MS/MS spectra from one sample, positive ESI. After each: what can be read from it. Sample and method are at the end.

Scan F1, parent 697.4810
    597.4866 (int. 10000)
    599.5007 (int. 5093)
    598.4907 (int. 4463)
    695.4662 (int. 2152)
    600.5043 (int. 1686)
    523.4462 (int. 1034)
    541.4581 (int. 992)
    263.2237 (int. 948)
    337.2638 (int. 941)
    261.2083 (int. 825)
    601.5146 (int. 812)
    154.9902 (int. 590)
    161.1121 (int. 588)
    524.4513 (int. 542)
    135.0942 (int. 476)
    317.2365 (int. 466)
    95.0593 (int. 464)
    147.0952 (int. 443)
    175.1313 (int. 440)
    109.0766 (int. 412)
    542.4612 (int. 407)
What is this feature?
C39H70O8P+; most likely C39H69O8P as [M+H]+. No structure assigned. Class: Glycerophospholipids. RT = 6.9 min.
Peak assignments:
  154.9902 C6H4O3P+
  523.4462 C29H64O5P+
  597.4866 C39H65O4+ (H5O4P lost)
  599.5007 C39H67O4+ (H3PO4 lost)

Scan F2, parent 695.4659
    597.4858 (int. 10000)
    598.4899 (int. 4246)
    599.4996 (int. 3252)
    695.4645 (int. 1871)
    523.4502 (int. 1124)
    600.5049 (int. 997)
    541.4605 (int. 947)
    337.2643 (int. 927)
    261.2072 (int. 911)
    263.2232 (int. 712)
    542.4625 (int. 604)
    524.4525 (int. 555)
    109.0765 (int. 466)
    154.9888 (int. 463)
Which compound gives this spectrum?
Ion formula probably C39H68O8P+. RT = 6.9 min.
Peak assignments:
  154.9888 C6H4O3P+
  261.2072 C14H29O4+
  541.4605 C36H61O3+
  597.4858 C39H65O4+ (H3PO4 lost)
  695.4645 C39H68O8P+ (precursor)

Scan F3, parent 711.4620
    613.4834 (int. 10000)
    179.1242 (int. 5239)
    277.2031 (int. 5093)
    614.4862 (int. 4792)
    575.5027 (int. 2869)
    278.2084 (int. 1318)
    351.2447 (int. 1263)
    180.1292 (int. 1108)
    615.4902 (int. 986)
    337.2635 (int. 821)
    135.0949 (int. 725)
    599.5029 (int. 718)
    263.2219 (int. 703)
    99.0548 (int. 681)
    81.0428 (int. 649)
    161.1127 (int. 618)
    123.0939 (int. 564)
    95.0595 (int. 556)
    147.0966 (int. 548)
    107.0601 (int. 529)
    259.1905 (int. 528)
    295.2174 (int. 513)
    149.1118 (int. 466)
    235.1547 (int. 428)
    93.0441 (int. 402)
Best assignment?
Losses from the precursor: H3PO4 to 613.4834. Low-mass fragments fit 107.0601 C6H7N2+, 99.0548 C4H7N2O+, 95.0595 C5H7N2+. RT = 7.0 min

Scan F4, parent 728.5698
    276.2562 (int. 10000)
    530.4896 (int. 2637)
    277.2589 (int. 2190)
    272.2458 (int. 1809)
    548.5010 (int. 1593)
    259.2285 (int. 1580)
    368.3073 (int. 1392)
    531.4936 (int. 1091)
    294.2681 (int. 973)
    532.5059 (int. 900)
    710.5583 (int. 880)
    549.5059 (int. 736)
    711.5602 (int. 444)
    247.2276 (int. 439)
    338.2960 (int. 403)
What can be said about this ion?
Ion formula probably C41H78NO9+. This scan alone may not settle the call. Much of the strong signal is not assigned to this ion. RT = 7.1 min

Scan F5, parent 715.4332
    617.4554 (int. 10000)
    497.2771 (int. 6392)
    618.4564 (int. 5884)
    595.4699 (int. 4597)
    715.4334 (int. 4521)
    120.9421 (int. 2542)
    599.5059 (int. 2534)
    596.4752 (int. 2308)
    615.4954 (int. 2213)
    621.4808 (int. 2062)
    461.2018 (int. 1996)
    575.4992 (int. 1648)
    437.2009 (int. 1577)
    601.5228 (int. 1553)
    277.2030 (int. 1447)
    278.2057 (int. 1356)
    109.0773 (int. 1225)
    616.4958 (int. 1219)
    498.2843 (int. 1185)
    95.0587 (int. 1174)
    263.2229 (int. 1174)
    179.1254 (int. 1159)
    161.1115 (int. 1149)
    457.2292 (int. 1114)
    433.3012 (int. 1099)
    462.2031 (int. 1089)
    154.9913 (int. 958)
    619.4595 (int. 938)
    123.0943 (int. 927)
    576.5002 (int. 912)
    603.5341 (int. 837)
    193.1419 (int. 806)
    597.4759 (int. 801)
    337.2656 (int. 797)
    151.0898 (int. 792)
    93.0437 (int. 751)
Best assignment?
Ion formula probably C39H65NaO8P+. RT = 7.6 min

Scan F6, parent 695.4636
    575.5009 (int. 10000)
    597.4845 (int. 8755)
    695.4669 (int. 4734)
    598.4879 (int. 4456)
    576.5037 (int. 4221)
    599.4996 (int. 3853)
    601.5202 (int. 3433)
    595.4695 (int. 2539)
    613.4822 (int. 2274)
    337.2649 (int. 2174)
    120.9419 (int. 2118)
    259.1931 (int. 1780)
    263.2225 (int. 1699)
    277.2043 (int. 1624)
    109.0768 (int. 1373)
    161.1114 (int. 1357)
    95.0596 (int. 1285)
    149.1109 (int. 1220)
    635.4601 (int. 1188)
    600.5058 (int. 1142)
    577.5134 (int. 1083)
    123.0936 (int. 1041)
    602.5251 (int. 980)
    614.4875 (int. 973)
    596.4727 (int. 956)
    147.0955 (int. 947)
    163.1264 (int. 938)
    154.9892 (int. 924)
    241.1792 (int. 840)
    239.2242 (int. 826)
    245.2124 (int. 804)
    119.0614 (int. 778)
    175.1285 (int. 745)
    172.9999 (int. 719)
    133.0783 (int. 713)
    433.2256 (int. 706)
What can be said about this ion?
Probably PA 34:2, C37H69O8P, as [M+Na]+. This scan alone may not settle the call. RT = 7.6 min.
Peak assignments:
  154.9892 C6H4O3P+
  241.1792 C14H25O3+
  245.2124 C14H29O3+
  263.2225 C14H31O4+
  575.5009 C35H68NaO4+
  597.4845 C37H66NaO4+ (H3PO4 lost)
  599.4996 C37H68NaO4+ (HO4P lost)
  613.4822 C37H66NaO5+ (H3O3P lost)
  695.4669 C37H69NaO8P+ (precursor)

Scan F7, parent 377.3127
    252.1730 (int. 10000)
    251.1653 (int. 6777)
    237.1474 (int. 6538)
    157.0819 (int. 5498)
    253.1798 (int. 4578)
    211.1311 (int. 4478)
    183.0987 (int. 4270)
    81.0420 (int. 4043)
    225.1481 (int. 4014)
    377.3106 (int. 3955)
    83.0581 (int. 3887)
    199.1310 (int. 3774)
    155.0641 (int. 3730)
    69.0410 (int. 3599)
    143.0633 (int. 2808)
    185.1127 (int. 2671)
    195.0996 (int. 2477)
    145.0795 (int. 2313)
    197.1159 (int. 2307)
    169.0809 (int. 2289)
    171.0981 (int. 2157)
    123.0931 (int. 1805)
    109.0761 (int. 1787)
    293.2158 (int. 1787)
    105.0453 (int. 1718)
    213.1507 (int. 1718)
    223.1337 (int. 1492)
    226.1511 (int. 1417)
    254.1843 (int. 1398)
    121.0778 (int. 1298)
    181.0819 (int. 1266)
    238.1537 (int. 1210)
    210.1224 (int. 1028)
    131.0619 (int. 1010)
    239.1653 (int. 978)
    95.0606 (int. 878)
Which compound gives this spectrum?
Low-mass fragments fit 109.0761 C6H9N2+, 95.0606 C5H7N2+. RT = 7.2 min

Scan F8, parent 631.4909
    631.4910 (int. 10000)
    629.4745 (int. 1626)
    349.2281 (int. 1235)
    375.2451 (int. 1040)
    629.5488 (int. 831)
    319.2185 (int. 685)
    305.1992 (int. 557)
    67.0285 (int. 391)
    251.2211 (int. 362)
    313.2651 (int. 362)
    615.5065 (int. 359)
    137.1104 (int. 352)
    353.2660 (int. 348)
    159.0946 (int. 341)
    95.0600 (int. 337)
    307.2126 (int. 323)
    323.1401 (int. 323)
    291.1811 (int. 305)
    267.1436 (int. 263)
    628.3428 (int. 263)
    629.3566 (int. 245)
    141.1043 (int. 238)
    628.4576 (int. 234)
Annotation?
Low-mass fragments fit 95.0600 C5H7N2+, 67.0285 C3H3N2+. RT = 7.5 min

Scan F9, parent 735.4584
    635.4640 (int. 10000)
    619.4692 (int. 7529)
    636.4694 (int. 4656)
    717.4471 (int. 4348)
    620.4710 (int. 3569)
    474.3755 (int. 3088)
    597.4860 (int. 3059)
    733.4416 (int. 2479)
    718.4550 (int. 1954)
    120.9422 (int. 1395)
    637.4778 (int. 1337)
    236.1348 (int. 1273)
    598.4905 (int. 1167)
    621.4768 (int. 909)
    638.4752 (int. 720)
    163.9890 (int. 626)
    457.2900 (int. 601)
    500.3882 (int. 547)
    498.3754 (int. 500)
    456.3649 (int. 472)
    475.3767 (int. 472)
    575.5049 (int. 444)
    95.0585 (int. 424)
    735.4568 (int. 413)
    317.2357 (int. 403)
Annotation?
Ion formula probably C39H69NaO9P+. This scan alone may not settle the call. RT = 7.0 min.
Peak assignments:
  575.5049 C37H67O4+
  597.4860 C37H66NaO4+
  637.4778 C39H66NaO5+ (H3PO4 lost)
  717.4471 C39H67NaO8P+ (H2O lost)
  718.4550 C39H68NaO8P+•
  735.4568 C39H69NaO9P+ (precursor)

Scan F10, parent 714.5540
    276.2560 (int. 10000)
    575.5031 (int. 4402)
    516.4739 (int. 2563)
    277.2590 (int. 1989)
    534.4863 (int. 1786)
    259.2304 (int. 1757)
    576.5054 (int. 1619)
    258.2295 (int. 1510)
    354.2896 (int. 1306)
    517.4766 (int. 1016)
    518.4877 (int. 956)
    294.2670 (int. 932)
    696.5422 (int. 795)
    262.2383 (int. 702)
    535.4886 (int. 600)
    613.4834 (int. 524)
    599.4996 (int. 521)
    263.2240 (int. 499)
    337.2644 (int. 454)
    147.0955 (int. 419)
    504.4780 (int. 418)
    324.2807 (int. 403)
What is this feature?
Ion formula probably C40H76NO9+. RT = 6.9 min

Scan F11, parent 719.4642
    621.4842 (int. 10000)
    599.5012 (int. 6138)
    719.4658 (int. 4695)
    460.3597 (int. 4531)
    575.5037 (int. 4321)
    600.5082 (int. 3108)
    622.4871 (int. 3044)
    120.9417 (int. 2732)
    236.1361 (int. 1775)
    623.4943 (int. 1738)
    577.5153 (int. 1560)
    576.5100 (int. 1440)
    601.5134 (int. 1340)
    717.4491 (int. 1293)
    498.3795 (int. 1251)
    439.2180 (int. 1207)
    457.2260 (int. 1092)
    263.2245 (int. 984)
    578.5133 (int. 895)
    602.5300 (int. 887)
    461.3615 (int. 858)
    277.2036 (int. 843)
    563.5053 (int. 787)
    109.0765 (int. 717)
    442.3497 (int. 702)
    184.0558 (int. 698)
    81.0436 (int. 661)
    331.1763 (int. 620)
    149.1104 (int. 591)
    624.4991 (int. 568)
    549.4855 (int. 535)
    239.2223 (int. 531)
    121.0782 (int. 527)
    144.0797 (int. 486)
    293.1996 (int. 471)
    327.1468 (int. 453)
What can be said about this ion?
Probably PA 36:4, C39H69O8P, as [M+Na]+. RT = 6.7 min.
Peak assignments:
  563.5053 C36H67O4+
  599.5012 C37H68NaO4+
  621.4842 C39H66NaO4+ (H3PO4 lost)
  719.4658 C39H69NaO8P+ (precursor)

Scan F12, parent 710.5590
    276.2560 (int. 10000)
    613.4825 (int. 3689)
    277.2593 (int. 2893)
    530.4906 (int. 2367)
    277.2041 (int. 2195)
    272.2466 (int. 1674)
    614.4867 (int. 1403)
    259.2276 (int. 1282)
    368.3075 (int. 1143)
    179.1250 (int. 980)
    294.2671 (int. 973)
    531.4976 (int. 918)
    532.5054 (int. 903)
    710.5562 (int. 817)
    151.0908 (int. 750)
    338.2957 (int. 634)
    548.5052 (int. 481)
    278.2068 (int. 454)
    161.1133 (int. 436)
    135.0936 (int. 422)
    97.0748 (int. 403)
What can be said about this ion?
Ion formula probably C41H76NO8+. This scan alone may not settle the call. RT = 7.1 min

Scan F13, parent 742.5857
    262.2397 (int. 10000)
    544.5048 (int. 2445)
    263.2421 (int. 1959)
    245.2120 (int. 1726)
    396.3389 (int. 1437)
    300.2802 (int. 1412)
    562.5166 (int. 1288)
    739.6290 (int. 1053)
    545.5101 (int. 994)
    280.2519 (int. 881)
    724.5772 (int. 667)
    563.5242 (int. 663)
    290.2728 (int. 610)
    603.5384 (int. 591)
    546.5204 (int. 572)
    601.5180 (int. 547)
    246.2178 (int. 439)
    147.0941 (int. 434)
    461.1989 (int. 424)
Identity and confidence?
Ion formula probably C42H80NO9+. RT = 7.3 min

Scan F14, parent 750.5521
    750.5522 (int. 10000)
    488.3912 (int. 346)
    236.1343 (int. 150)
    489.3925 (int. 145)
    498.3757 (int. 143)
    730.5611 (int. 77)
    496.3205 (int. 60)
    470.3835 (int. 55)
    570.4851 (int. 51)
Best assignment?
Ion formula probably C43H76NO9+. This scan alone may not settle the call. RT = 7.1 min

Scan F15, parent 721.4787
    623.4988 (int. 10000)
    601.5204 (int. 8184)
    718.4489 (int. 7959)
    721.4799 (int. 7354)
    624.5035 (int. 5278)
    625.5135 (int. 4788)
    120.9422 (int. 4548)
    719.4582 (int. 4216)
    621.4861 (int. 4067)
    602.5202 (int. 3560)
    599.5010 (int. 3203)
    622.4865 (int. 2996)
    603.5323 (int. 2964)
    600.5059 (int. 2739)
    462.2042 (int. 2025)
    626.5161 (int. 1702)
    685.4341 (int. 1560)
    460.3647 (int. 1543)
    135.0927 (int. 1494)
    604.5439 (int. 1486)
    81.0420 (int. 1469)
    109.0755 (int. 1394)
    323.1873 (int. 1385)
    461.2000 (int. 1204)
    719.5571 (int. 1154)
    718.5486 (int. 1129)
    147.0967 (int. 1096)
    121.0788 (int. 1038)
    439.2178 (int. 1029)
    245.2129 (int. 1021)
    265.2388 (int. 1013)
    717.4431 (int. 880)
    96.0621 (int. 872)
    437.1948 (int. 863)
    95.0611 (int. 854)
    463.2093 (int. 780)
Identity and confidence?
Ion formula probably C39H71NaO8P+. RT = 7.8 min

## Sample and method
Source: Cantharellus californicus
Acquired on: impact HD
Material: mushroom fruiting body tissue
Setting: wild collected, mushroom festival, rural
Extract: methanol
Data set: Mount Pisgah Mushrooms 2019 Samples
